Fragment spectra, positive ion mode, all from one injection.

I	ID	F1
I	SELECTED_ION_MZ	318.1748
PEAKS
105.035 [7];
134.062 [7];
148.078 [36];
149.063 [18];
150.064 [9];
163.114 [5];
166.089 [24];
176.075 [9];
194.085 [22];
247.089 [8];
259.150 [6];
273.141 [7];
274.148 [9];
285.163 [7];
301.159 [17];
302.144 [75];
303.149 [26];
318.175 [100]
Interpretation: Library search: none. Candidate ion formulas, none certain: C15H28NO4S+, score 0.29. Retention 3.8 min.

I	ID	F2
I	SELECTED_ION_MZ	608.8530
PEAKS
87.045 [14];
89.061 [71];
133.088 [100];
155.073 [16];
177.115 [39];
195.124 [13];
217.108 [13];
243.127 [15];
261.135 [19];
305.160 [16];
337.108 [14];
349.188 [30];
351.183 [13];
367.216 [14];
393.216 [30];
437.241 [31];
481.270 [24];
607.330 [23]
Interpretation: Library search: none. Formula: undetermined. Low-mass fragments fit 89.061 C4H9O2+, 87.045 C4H7O2+. Retention 3.8 min.

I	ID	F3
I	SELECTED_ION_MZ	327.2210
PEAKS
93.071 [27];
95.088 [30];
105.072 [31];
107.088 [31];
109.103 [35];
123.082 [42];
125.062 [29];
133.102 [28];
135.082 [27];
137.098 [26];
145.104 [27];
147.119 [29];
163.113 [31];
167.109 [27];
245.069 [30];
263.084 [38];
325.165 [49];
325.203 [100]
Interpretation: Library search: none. Formula: undetermined. Low-mass fragments fit 109.103 C8H13+, 107.088 C8H11+, 95.088 C7H11+, 93.071 C7H9+. Retention 3.8 min.

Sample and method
Sample origin: Homo sapiens
Instrument: impact
Study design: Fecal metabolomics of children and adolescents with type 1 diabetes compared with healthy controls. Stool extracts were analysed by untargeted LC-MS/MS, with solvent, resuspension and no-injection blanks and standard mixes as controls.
This injection: material: feces; method: C18 reverse phase, positive ESI, Bruker Maxis Impact; clinical group: type 1 diabetes; extract: methanol-water (1:1)
Title: SEED Grants - - Fecal
